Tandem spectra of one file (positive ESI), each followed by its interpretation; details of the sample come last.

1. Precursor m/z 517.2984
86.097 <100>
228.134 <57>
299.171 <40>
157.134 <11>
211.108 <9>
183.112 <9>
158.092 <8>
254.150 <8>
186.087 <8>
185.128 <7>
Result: [M+H]+ of C22H40N6O8; a weak lead is CCC(C)C(NC(=O)C(N)CC(C)C)C(=O)NC(CC(N)=O)C(=O)NC(C)C(=O)NC(CO)C(=O)O or something close to it. Likely class: Carboxylic acids and derivatives. tR 2.6 min.
Peaks: 254.150 C12H20N3O3+; 228.134 C10H18N3O3+; 211.108 C10H15N2O3+; 186.087 C7H12N3O3+; 185.128 C9H17N2O2+; 183.112 C9H15N2O2+; 158.092 C6H12N3O2+; 157.134 C8H17N2O+; 86.097 C5H12N+

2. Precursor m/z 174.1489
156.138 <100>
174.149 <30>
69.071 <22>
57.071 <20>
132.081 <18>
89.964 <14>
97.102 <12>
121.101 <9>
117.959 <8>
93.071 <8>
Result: [M+H]+ of C9H19NO2; best candidate, uncertain: 9-aminononanoic acid, NCCCCCCCCC(=O)O. tR 2.7 min.
Peaks: 174.149 C9H20NO2+ (precursor); 156.138 C9H18NO+ loss of H2O; 121.101 C9H13+ loss of 2 H2O + NH3; 97.102 C7H13+ loss of C2H7NO2; 93.071 C7H9+ loss of C2H11NO2; 69.071 C5H9+; 57.071 C4H9+
Possible structures for C9H19NO2 [M+H]+ (probability): 9-aminononanoic acid, NCCCCCCCCC(=O)O 63%; something else 37%

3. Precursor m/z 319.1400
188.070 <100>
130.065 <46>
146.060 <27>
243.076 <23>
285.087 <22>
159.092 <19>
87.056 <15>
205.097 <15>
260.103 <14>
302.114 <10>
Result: [M+H]+ of C15H18N4O4; probably Asn-Trp, NC(=O)CC(N)C(=O)NC(Cc1c[nH]c2ccccc12)C(=O)O or a near isomer. Likely class: Carboxylic acids and derivatives. tR 2.7 min.
Peaks: 302.114 C15H16N3O4+ loss of NH3; 260.103 C13H14N3O3+ loss of C2H5NO; 243.076 C13H11N2O3+ loss of C2H8N2O; 205.097 C11H13N2O2+; 188.070 C11H10NO2+; 159.092 C10H11N2+; 146.060 C9H8NO+; 130.065 C9H8N+; 87.056 C3H7N2O+
Possible structures for C15H18N4O4 [M+H]+ (probability): Asn-Trp, NC(=O)CC(N)C(=O)NC(Cc1c[nH]c2ccccc12)C(=O)O 73%; something else 27%

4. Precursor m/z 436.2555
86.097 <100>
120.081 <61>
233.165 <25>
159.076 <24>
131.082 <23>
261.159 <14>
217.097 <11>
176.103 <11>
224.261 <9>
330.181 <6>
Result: Ion formula probably C21H34N5O5+. tR 2.7 min.
Peaks: 261.159 C13H19N5O+•; 233.165 C14H21N2O+; 217.097 C12H13N2O2+; 176.103 C6H14N3O3+; 159.076 C6H11N2O3+; 131.082 C5H11N2O2+; 120.081 C8H10N+; 86.097 C5H12N+

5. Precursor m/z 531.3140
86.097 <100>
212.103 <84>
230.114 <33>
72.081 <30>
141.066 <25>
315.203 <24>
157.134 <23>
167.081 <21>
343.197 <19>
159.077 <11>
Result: Fragments with one fitting formula: 159.077 C6H11N2O3+, 157.134 C8H17N2O+, 86.097 C5H12N+, 72.081 C4H10N+. No formula scored well. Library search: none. tR 2.7 min.

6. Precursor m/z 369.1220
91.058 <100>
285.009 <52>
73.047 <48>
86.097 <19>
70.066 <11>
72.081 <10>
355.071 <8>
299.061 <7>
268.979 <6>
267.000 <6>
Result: Likely siloxane background ion. tR 2.8 min.

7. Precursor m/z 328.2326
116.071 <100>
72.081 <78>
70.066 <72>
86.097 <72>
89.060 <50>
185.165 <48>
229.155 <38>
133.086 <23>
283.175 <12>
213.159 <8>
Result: Composition C14H34NO7+; not identified further. Likely class: Organooxygen compounds. This scan alone may not settle the call. tR 3.0 min.
Peaks: 283.175 C12H27O7+ loss of C2H7N; 133.086 C6H13O3+; 89.060 C4H9O2+

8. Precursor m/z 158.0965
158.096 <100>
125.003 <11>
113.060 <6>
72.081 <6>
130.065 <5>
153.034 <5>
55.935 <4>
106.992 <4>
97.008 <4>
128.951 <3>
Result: Losses from the precursor: C2H4 to 130.065. Fragments with one fitting formula: 130.065 C9H8N+. No formula scored well. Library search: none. tR 3.0 min.

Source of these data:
Source: Leptolyngbya boryana PCC 6306
Mass spectrometer: Q Exactive HF
Study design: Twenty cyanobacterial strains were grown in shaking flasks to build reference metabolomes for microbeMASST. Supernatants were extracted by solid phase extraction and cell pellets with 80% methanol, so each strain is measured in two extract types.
Setting: shaking flask culture
Extract: solid phase extraction
Material: culture supernatant
Project: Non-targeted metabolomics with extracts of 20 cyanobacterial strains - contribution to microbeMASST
